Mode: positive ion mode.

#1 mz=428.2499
strong (>30%): 183.150 [C10H19N2O+] 211.147 [C16H19+] 272.161 314.175 [C17H22N4O2+•]
medium (5-30%): 126.051 127.087 [C6H11N2O+] 155.085 [C12H11+] 169.132 197.128 [C10H17N2O2+] 203.106 [C13H15O2+] 217.117 [C9H17N2O4+] 254.146 [C7H20N5O5+] 261.124 283.105 299.070 302.168 315.170 [C18H23N2O3+] 325.223 [C16H29N4O3+] 329.141 329.183 353.216 [C17H29N4O4+] 428.247 [precursor]
What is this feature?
Tentative composition C19H34N5O6+. RT = 1.5 min.
Chance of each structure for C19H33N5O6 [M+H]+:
0.48 CC(C)C(N)C(=O)N1CCCC1C(=O)NCC(=O)NC(C(=O)NCC(=O)O)C(C)C
0.52 none of these

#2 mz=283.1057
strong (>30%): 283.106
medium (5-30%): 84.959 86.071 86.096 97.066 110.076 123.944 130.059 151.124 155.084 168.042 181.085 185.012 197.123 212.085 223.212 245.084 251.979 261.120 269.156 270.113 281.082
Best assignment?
The ion is C14H16N2NaO3+. Another ion of the same compound would help confirm this. RT = 1.5 min

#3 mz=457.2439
strong (>30%): 197.129 [C10H17N2O2+] 261.123 [C14H17N2O3+]
medium (5-30%): 86.096 [C5H12N+] 136.076 [C8H10NO+] 154.070 [C4H12NO5+] 169.133 [C9H17N2O+] 203.106 [C13H15O2+] 217.116 [C9H17N2O4+] 262.129 360.684 361.185 [C18H25N4O4+]
weak (<5%): 107.051 116.071 119.048 129.106 147.042 157.107 184.136 257.166 400.167 441.083 454.248
What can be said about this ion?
Tentatively Mabetailiamide, CC(C)C1NC(=O)C2CCCN2C(=O)C(Cc2ccc(O)cc2)NC(=O)C2CCCN2C1=O or a related isomer (C24H32N4O5, [M+H]+). RT = 1.6 min.
Chance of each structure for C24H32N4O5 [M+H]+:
0.51 Mabetailiamide, CC(C)C1NC(=O)C2CCCN2C(=O)C(Cc2ccc(O)cc2)NC(=O)C2CCCN2C1=O
0.49 none of these

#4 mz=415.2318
strong (>30%): 219.111
medium (5-30%): 84.041 [C2H7NNaO+] 85.013 143.122 144.991 158.064 165.034 167.078 [C6H12N2NaO2+] 173.040 173.089 [C5H14N2NaO3+] 189.096 220.111 226.156 239.117 241.978 283.109 284.100 [C13H15N3NaO3+] 288.125 328.175 329.035 389.139 392.019
Best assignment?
Tentative composition C20H32N4NaO4+. Another ion of the same compound would help confirm this. RT = 1.6 min

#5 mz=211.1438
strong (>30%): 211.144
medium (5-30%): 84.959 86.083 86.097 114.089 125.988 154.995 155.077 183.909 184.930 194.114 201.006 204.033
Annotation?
Likely formula C11H18N2O2 ([M+H]+, ion C11H19N2O2+). RT = 1.6 min

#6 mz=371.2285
strong (>30%): 129.102 [C6H13N2O+] 223.107 [C11H15N2O3+] 240.135 371.229 [precursor]
medium (5-30%): 84.043 84.078 84.093 86.060 [C4H8NO+] 86.096 [C5H12N+] 91.055 [C7H7+] 96.081 [C6H10N+] 132.105 139.085 158.972 241.135 [C15H17N2O+] 257.016 258.145 [C11H20N3O4+] 261.199 351.182 353.224 354.209 368.194
Annotation?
Tentative composition C17H31N4O5+. This scan alone may not settle the call. RT = 1.7 min

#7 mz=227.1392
strong (>30%): 227.139 [precursor]
medium (5-30%): 86.060 [C4H8NO+] 86.096 [C5H12N+] 170.067 199.146
weak (<5%): 84.079 87.062 87.099 113.070 [C5H9N2O+] 114.054 [C5H8NO2+] 114.086 116.070 [C5H10NO2+] 126.042 129.102 [C6H13N2O+] 143.077 153.141 161.973 171.073 181.102 182.138 183.147 184.153
Annotation?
Likely formula C11H18N2O3 ([M+H]+, ion C11H19N2O3+). This scan alone may not settle the call. RT = 1.7 min.
Chance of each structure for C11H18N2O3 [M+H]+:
0.05 CCC(C)C1NC(=O)C2CC(O)CN2C1=O
0.04 cyclo(L-Leu-L-4-Hyp), CC(C)CC1NC(=O)C2CC(O)CN2C1=O
0.04 CCC(C)C1NC(=O)C2C(O)CCN2C1=O
0.87 none of these

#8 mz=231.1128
strong (>30%): 158.096 [C11H12N+] 214.088 231.113 [precursor]
medium (5-30%): 130.065 [C9H8N+ indolylmethyl (quinolinium)] 143.072 [C10H9N+•] 156.081 [C11H10N+] 159.099 167.072 168.078 169.087 185.109 188.072 215.089
weak (<5%): 102.056 116.064 144.081 146.059 154.067 157.091 160.100 172.077 189.076
What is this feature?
Likely Tetrahydroharman-3-carboxylic acid, CC1NC(C(=O)O)Cc2c1[nH]c1ccccc21 (C13H14N2O2, [M+H]+). This scan alone may not settle the call. RT = 1.7 min.
Chance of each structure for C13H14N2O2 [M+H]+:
0.80 Tetrahydroharman-3-carboxylic acid, CC1NC(C(=O)O)Cc2c1[nH]c1ccccc21
0.20 none of these

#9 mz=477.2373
strong (>30%): 229.154 [C11H21N2O3+] 249.089
medium (5-30%): 101.072 124.042 [C3H10NO2S+] 157.096 [C7H13N2O2+] 167.082 [C8H11N2O2+] 168.066 185.089 214.052 [C9H12NO3S+] 230.155 250.095 365.715 377.188 413.245 477.239 [precursor]
weak (<5%): 86.059 [C4H8NO+] 150.054 [C8H8NO2+] 151.045 151.061 [C6H7N4O+] 168.987 215.058 352.121 [C17H22NO5S+]
What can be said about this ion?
Likely formula C20H36N4O7S ([M+H]+, ion C20H37N4O7S+). RT = 1.7 min.
Chance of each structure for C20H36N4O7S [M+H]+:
0.08 CCC(C)C(NC(=O)C1CCCN1C(=O)C(CCS(C)=O)NC(=O)C(N)C(C)O)C(=O)O (in silico)
0.03 CC(C)CC(NC(=O)C1CCCN1C(=O)C(CCS(C)=O)NC(=O)C(N)C(C)O)C(=O)O (in silico)
0.89 none of these

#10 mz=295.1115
strong (>30%): 247.106 [C13H15N2O3+]
medium (5-30%): 79.053 [C6H7+] 104.049 [C7H6N+] 121.060 [C3H9N2O3+] 131.054 136.074 136.929 137.087 140.061 [C11H8+•] 147.043 [C9H7O2+] 148.075 [C9H10NO+] 156.074 160.039 [C9H6NO2+] 165.006 208.894 212.104 240.132 248.113 [C13H16N2O3+•] 251.060
weak (<5%): 84.043 107.045 [C2H7N2O3+] 113.070 [C5H9N2O+]
Identity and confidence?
Tentative composition C14H19N2O3S+. This scan alone may not settle the call. RT = 1.8 min.
Chance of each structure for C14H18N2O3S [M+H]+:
0.30 CSCCC1NC(=O)C(Cc2ccc(O)cc2)NC1=O
0.70 none of these

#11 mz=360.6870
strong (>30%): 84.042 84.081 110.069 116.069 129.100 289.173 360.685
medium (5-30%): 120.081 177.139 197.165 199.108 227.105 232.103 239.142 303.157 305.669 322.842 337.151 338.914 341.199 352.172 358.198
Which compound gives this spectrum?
Low-mass fragments fit 120.081 C8H10N+, 84.081 C5H10N+. Often a marker: 120.081 (phenylalanine immonium), 84.081 (lysine or pipecolate immonium); isomers are possible. No formula scored well. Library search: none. RT = 1.8 min

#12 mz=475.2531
strong (>30%): 249.122
medium (5-30%): 110.072 [C5H8N3+] 129.101 [C6H13N2O+] 227.134 250.125 251.082 267.130 360.689 361.181 [C16H26N4NaO4+] 361.691 368.187 368.685
weak (<5%): 86.095 [C5H12N+] 121.089 137.070 [C7H9N2O+] 148.114 170.121 201.122 246.148 290.148 312.102 352.057
Which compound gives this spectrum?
The ion is C22H36N4NaO6+. This scan alone may not settle the call. RT = 1.8 min

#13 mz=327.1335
strong (>30%): 107.048 [C7H7O+] 136.075 [C8H10NO+] 221.091 [C11H13N2O3+] 303.061 327.135 [precursor]
medium (5-30%): 99.055 [C4H7N2O+] 114.973 182.986 183.146 185.163 187.103 193.110 [C11H15NO2+•] 214.972 255.997 267.047 285.049 287.092 299.094 299.135 301.957 304.068 325.093
What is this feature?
Likely formula C18H18N2O4 ([M+H]+, ion C18H19N2O4+). RT = 1.9 min.
Chance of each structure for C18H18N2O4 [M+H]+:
0.49 O=C1NC(Cc2ccc(O)cc2)C(=O)NC1Cc1ccc(O)cc1
0.07 1,4-bis(4-methoxyphenyl)piperazine-2,5-dione, COc1ccc(N2CC(=O)N(c3ccc(OC)cc3)CC2=O)cc1
0.04 1,4-bis(3-methoxyphenyl)piperazine-2,5-dione, COc1cccc(N2CC(=O)N(c3cccc(OC)c3)CC2=O)c1
0.03 3,6-bis[(3-hydroxyphenyl)methyl]piperazine-2,5-dione, O=C1NC(Cc2cccc(O)c2)C(=O)NC1Cc1cccc(O)c1
0.37 none of these

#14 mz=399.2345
strong (>30%): 399.235 [precursor]
medium (5-30%): 115.087 [C5H11N2O+] 209.093 [C10H13N2O3+] 227.101 268.137 286.152
weak (<5%): 86.094 90.060 116.071 [C5H10NO2+] 127.079 132.082 132.104 152.001 153.102 [C8H13N2O+] 181.918 185.107 [C12H13N2+] 217.079 [C6H11N5O4+•] 252.093 256.146 269.130 284.138 [C16H18N3O2+] 289.108
What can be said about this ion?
Likely formula C17H30N6O5 ([M+H]+, ion C17H31N6O5+). This scan alone may not settle the call. RT = 2.0 min

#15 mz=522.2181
strong (>30%): 86.059 [C4H8NO+] 318.130
medium (5-30%): 120.080 [C8H10N+] 136.071 [C3H10N3O3+] 143.082 [C6H11N2O2+] 148.062 [C6H6N5+] 171.077 [C10H9N3+•] 205.081 [C7H13N2O5+] 232.142 [C13H18N3O+] 319.143 357.171 360.682 371.001 463.021 493.169
weak (<5%): 81.033 [C5H5O+] 177.099 220.152 265.048 [C16H9O4+] 356.131 [C16H22NO8+] 442.491 498.483
Best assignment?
Likely formula C23H31N5O9 ([M+H]+, ion C23H32N5O9+). Class: Carboxylic acids and derivatives. This scan alone may not settle the call. RT = 2.0 min.
Chance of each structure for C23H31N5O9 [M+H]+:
0.18 NCC(=O)NC(Cc1ccccc1)C(=O)N1CC(O)CC1C(=O)NCC(=O)NC(CCC(=O)O)C(=O)O (in silico)
0.82 none of these

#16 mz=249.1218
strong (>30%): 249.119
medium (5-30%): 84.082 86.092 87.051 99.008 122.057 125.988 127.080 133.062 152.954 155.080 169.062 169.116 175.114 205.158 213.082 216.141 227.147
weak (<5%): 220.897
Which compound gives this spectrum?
The ion is C11H18N2NaO3+. Another ion of the same compound would help confirm this. RT = 2.1 min

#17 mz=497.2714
strong (>30%): 230.114 [C9H16N3O4+]
medium (5-30%): 127.085 [C6H11N2O+] 155.081 [C7H11N2O2+] 231.116 240.174 [C17H22N+] 268.166 343.213 365.226 497.268 [precursor]
weak (<5%): 86.095 [C5H12N+] 128.087 133.060 138.086 156.085 211.143 213.087 222.167 227.134 268.117 328.787 379.413 494.749
Which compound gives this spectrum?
Tentatively CCC(C)C(NC(=O)C1CCCN1C(=O)CN)C(=O)N1CCCC1C(=O)NC(CC(N)=O)C(=O)O or a related isomer (C22H36N6O7, [M+H]+). Class: Polypeptides. RT = 2.1 min.
Chance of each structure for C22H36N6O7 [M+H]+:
0.30 CCC(C)C(NC(=O)C1CCCN1C(=O)CN)C(=O)N1CCCC1C(=O)NC(CC(N)=O)C(=O)O
0.10 CC(C)CC(NC(=O)C1CCCN1C(=O)CN)C(=O)N1CCCC1C(=O)NC(CC(N)=O)C(=O)O (in silico)
0.60 none of these

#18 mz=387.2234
strong (>30%): 229.154 [C11H21N2O3+]
medium (5-30%): 86.060 [C4H8NO+] 86.097 [C5H12N+] 115.044 128.082 [C5H10N3O+] 155.084 159.076 [C6H11N2O3+] 166.988 183.954 197.130 198.051 [C7H8N3O4+] 230.158 238.160 245.077 [C9H13N2O6+] 256.132 [C16H18NO2+] 282.083 286.178 297.132 [C15H21O6+] 314.161 [C15H24NO6+] 321.167 371.147 387.225 [precursor]
Annotation?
Tentative composition C17H31N4O6+. RT = 2.1 min

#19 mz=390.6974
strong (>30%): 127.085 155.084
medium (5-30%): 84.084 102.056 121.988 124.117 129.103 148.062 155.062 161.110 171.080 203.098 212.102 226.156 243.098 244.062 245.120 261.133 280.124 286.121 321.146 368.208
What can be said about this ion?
Low-mass fragments fit 129.103 C6H13N2O+. No formula scored well. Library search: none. RT = 2.1 min

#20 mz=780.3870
strong (>30%): 780.387 [precursor]
medium (5-30%): 127.085 [C6H11N2O+] 155.080 171.077 [C10H9N3+•] 260.125 268.132 [C17H18NO2+] 339.213 456.249 626.318 627.323
weak (<5%): 130.048 143.084 168.086 [C5H14NO5+] 169.142 197.127 [C10H17N2O2+] 211.113 325.140 339.172 424.201 477.181 493.272 653.307 [C31H41N8O8+]
Which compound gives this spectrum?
Likely formula C34H53N9O12 ([M+H]+, ion C34H54N9O12+). This scan alone may not settle the call. RT = 2.1 min

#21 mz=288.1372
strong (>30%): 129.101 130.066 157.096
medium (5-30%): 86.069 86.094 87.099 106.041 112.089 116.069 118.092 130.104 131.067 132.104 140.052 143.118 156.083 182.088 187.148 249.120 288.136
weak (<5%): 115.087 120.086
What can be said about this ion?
Low-mass fragments fit 143.118 C7H15N2O+, 130.066 C9H8N+. Often a marker: 130.066 (indole methylene); isomers are possible. Tentative formulas, best first: C12H22N3O3S+ (score 0.14, explains 56%). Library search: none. RT = 2.1 min

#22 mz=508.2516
strong (>30%): 110.071 [C5H8N3+] 508.253 [precursor]
medium (5-30%): 86.094 156.076 [C6H10N3O2+] 227.115 391.208 [C18H27N6O4+] 419.205
weak (<5%): 82.052 83.059 [C4H7N2+] 93.047 155.081 [C7H11N2O2+] 166.058 169.060 [C7H9N2O3+] 209.104 [C9H13N4O2+] 217.085 [C13H13O3+] 263.141 315.106 340.193 [C10H26N7O6+] 392.201 [C17H26N7O4+] 437.222 490.247 506.216
What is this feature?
Likely formula C22H33N7O7 ([M+H]+, ion C22H34N7O7+). RT = 2.1 min.
Chance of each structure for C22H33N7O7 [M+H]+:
0.07 CC(C)CC(NC(=O)CNC(=O)C1CCC(=O)N1)C(=O)NC(Cc1cnc[nH]1)C(=O)NC(C)C(=O)O (in silico)
0.05 CCC(C)C(NC(=O)CNC(=O)C1CCC(=O)N1)C(=O)NC(Cc1cnc[nH]1)C(=O)NC(C)C(=O)O (in silico)
0.88 none of these

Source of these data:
Study organism: Homo sapiens
MS platform: maXis
Preparation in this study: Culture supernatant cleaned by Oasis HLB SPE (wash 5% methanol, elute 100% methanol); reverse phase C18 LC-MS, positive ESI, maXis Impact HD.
Sample: material: culture supernatant; method: C18 reverse phase, positive ESI, maXis Impact HD; strain: Streptococcus parasanguinis F0449; setting: aerobic; medium: brain heart infusion broth; extract: SPE, 100% methanol elution
Study: HMP cultures full set
Tags: bacteria, cultures, gut
Repository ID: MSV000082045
